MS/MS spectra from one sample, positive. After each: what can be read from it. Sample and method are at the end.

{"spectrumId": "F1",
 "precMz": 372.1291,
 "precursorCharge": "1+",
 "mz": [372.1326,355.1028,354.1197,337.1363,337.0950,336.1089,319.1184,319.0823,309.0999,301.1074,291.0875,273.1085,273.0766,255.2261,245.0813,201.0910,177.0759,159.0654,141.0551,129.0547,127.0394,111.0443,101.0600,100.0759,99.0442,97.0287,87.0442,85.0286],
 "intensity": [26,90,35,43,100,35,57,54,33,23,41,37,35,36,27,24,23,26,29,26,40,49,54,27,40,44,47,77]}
Ion formula C16H22NO9+; adduct and structure open. Retention time: 82 s.
Assigned peaks: m/z 372.1326 precursor | m/z 355.1028 C16H19O9+ (NH3 lost) | m/z 354.1197 C16H20NO8+ (H2O lost) | m/z 336.1089 C16H18NO7+ (2 H2O lost) | m/z 319.0823 C16H15O7+ (2 H2O + NH3 lost) | m/z 291.0875 C15H15O6+ (CH7NO3 lost) | m/z 273.0766 C15H13O5+ (CH9NO4 lost) | m/z 245.0813 C14H13O4+ (C2H9NO5 lost) | m/z 201.0910 C13H13O2+ (C3H9NO7 lost) | m/z 177.0759 C7H13O5+ (C9H9NO4 lost) | m/z 159.0654 C7H11O4+ | m/z 141.0551 C7H9O3+ | m/z 129.0547 C6H9O3+ | m/z 127.0394 C6H7O3+ | m/z 111.0443 C6H7O2+ | m/z 101.0600 C5H9O2+ | m/z 99.0442 C5H7O2+ | m/z 97.0287 C5H5O2+ | m/z 87.0442 C4H7O2+ | m/z 85.0286 C4H5O2+

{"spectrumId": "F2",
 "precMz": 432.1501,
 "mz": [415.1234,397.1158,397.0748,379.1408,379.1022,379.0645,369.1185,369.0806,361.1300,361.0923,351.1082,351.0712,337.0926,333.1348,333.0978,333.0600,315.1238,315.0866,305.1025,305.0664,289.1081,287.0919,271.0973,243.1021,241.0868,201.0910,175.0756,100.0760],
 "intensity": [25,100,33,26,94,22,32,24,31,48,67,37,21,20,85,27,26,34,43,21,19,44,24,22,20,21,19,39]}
Ion formula C18H26NO11+; adduct and structure open. Retention time: 87 s.
Assigned peaks: m/z 415.1234 C18H23O11+ (NH3 lost) | m/z 379.1022 C18H19O9+ (2 H2O + NH3 lost) | m/z 369.1185 C17H21O9+ (CH5NO2 lost) | m/z 361.0923 C18H17O8+ (H9NO3 lost) | m/z 351.1082 C17H19O8+ (CH7NO3 lost) | m/z 351.0712 C16H15O9+ (C2H11NO2 lost) | m/z 337.0926 C16H17O8+ (C2H9NO3 lost) | m/z 333.0978 C17H17O7+ (CH9NO4 lost) | m/z 333.0600 C16H13O8+ (C2H13NO3 lost) | m/z 315.0866 C17H15O6+ (CH11NO5 lost) | m/z 305.1025 C16H17O6+ (C2H9NO5 lost) | m/z 305.0664 C15H13O7+ (C3H13NO4 lost) | m/z 289.1081 C16H17O5+ (C2H9NO6 lost) | m/z 287.0919 C16H15O5+ (C2H11NO6 lost) | m/z 271.0973 C16H15O4+ (C2H11NO7 lost) | m/z 243.1021 C15H15O3+ (C3H11NO8 lost) | m/z 241.0868 C15H13O3+ (C3H13NO8 lost) | m/z 201.0910 C13H13O2+ | m/z 175.0756 C11H11O2+

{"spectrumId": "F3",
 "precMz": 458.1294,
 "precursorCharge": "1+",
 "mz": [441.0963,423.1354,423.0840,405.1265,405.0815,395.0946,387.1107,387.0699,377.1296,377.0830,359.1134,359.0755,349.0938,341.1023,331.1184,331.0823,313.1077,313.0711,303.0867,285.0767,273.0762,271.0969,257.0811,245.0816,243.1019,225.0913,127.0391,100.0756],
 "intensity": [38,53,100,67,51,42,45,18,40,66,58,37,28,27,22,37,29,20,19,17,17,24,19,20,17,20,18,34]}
By mass alone: 127.0391 C6H7O3+, 100.0756 C5H10NO+. No formula scored well. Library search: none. Retention time: 81 s.

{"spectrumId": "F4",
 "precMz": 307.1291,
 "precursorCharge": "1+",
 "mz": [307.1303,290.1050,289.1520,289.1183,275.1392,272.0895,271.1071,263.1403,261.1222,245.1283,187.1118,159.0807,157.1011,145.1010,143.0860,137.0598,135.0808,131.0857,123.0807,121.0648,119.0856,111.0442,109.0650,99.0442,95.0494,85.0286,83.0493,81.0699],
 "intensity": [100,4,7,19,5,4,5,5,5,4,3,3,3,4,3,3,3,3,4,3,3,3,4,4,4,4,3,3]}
C15H19N2O5+; most likely C15H18N2O5 as [M+H]+. No structure assigned. Retention time: 82 s.
Assigned peaks: m/z 307.1303 precursor | m/z 289.1183 C15H17N2O4+ (H2O lost) | m/z 271.1071 C15H15N2O3+ (2 H2O lost) | m/z 263.1403 C14H19N2O3+ (CO2 lost) | m/z 245.1283 C14H17N2O2+ (CH2O3 lost) | m/z 187.1118 C13H15O+ (C2H4N2O4 lost) | m/z 159.0807 C11H11O+ (C4H8N2O4 lost) | m/z 157.1011 C12H13+ (C3H6N2O5 lost) | m/z 145.1010 C11H13+ (C4H6N2O5 lost) | m/z 143.0860 C11H11+ (C4H8N2O5 lost) | m/z 137.0598 C8H9O2+ (C7H10N2O3 lost) | m/z 135.0808 C9H11O+ (C6H8N2O4 lost) | m/z 131.0857 C10H11+ (C5H8N2O5 lost) | m/z 123.0807 C8H11O+ (C7H8N2O4 lost) | m/z 121.0648 C8H9O+ (C7H10N2O4 lost) | m/z 119.0856 C9H11+ (C6H8N2O5 lost) | m/z 111.0442 C6H7O2+ (C9H12N2O3 lost) | m/z 109.0650 C7H9O+ (C8H10N2O4 lost) | m/z 99.0442 C5H7O2+ | m/z 95.0494 C6H7O+ | m/z 85.0286 C4H5O2+ | m/z 83.0493 C5H7O+ | m/z 81.0699 C6H9+
Structure candidates for C15H18N2O5 [M+H]+, most likely first: COc1ccc(CCN2C(=O)NC(CCC(=O)O)C2=O)cc1 (0.29) | COc1ccccc1CCN1C(=O)NC(CCC(=O)O)C1=O (0.03) | other (0.68)

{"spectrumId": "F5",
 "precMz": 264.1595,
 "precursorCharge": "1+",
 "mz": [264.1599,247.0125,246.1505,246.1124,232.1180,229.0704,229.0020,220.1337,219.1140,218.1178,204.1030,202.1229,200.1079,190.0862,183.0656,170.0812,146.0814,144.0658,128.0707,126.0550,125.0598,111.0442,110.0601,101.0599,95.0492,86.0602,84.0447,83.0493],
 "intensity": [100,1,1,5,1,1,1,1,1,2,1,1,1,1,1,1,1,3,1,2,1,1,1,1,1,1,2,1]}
Ion formula probably C15H22NO3+. Retention time: 81 s.
Assigned peaks: m/z 264.1599 precursor | m/z 220.1337 C13H18NO2+ (C2H4O lost) | m/z 218.1178 C13H16NO2+ (C2H6O lost) | m/z 204.1030 C12H14NO2+ (C3H8O lost) | m/z 202.1229 C13H16NO+ (C2H6O2 lost) | m/z 200.1079 C13H14NO+ (C2H8O2 lost) | m/z 190.0862 C11H12NO2+ (C4H10O lost) | m/z 170.0812 C8H12NO3+ (C7H10 lost) | m/z 146.0814 C6H12NO3+ (C9H10 lost) | m/z 144.0658 C6H10NO3+ (C9H12 lost) | m/z 128.0707 C6H10NO2+ (C9H12O lost) | m/z 126.0550 C6H8NO2+ (C9H14O lost) | m/z 125.0598 C7H9O2+ (C8H13NO lost) | m/z 111.0442 C6H7O2+ (C9H15NO lost) | m/z 110.0601 C6H8NO+ (C9H14O2 lost) | m/z 101.0599 C5H9O2+ (C10H13NO lost) | m/z 95.0492 C6H7O+ (C9H15NO2 lost) | m/z 86.0602 C4H8NO+ (C11H14O2 lost) | m/z 84.0447 C4H6NO+ (C11H16O2 lost) | m/z 83.0493 C5H7O+ (C10H15NO2 lost)

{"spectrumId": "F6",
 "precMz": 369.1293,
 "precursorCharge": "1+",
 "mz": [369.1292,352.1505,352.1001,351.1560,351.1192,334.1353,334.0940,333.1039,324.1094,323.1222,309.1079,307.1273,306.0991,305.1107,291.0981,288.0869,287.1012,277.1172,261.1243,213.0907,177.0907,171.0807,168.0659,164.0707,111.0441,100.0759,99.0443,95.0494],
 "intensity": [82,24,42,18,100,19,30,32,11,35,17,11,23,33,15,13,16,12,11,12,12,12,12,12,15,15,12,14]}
C16H21N2O8+; most likely C16H20N2O8 as [M+H]+. No structure assigned. This scan alone may not settle the call. Retention time: 77 s.
Assigned peaks: m/z 369.1292 precursor | m/z 351.1192 C16H19N2O7+ (H2O lost) | m/z 324.1094 C15H18NO7+ (CH3NO lost) | m/z 309.1079 C14H17N2O6+ (C2H4O2 lost) | m/z 305.1107 C12H19NO8+• | m/z 291.0981 C14H15N2O5+ (C2H6O3 lost) | m/z 288.0869 C15H14NO5+ (CH7NO3 lost) | m/z 287.1012 C12H17NO7+• | m/z 261.1243 C14H17N2O3+ (C2H4O5 lost) | m/z 213.0907 C14H13O2+ (C2H8N2O6 lost) | m/z 177.0907 C11H13O2+ (C5H8N2O6 lost) | m/z 171.0807 C12H11O+ (C4H10N2O7 lost) | m/z 168.0659 C8H10NO3+ | m/z 164.0707 C9H10NO2+ | m/z 111.0441 C6H7O2+ | m/z 100.0759 C5H10NO+ | m/z 99.0443 C5H7O2+ | m/z 95.0494 C6H7O+

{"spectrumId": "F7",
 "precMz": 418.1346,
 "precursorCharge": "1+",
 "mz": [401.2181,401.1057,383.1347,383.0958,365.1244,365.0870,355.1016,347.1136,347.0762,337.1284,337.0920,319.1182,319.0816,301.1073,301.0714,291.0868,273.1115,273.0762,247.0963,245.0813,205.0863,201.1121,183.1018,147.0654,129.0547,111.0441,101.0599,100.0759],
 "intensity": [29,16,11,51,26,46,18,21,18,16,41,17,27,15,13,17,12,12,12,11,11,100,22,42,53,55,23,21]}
Ion formula probably C17H24NO11+. Retention time: 85 s.
Assigned peaks: m/z 365.0870 C17H17O9+ (2 H2O + NH3 lost) | m/z 355.1016 C16H19O9+ (CH5NO2 lost) | m/z 347.0762 C17H15O8+ (H9NO3 lost) | m/z 337.0920 C16H17O8+ (CH7NO3 lost) | m/z 319.0816 C16H15O7+ (CH9NO4 lost) | m/z 301.0714 C16H13O6+ (CH11NO5 lost) | m/z 291.0868 C15H15O6+ (C2H9NO5 lost) | m/z 273.1115 C16H17O4+ (CH7NO7 lost) | m/z 273.0762 C15H13O5+ (C2H11NO6 lost) | m/z 247.0963 C14H15O4+ (C3H9NO7 lost) | m/z 245.0813 C14H13O4+ (C3H11NO7 lost) | m/z 205.0863 C12H13O3+ | m/z 201.1121 C10H17O4+ | m/z 183.1018 C10H15O3+ | m/z 147.0654 C6H11O4+ | m/z 129.0547 C6H9O3+ | m/z 111.0441 C6H7O2+ | m/z 101.0599 C5H9O2+

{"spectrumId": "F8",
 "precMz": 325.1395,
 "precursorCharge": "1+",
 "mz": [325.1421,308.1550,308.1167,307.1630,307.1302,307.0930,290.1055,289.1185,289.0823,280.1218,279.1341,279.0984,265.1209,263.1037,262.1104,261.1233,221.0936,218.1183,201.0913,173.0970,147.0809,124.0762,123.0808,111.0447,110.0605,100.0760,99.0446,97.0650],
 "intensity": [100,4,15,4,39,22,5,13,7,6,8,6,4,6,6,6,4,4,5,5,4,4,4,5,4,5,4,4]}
Precursor loses H2O to 307.1302, 2 H2O to 289.1185, CH2O2 to 279.1341, C2H6O to 279.0984. By mass alone: 124.0762 C7H10NO+, 123.0808 C8H11O+, 111.0447 C6H7O2+, 110.0605 C6H8NO+, 100.0760 C5H10NO+, 99.0446 C5H7O2+, 97.0650 C6H9O+. No formula scored well. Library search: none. Retention time: 84 s.

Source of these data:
Source given for the study: environmental samples
Instrument: Q Exactive
Study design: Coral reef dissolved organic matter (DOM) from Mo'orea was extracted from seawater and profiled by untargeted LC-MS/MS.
Method: Q Exactive LC-MS/MS, PPL extract
Setting: coral reef, Mo'orea
Material: seawater DOM (PPL extract)
Project: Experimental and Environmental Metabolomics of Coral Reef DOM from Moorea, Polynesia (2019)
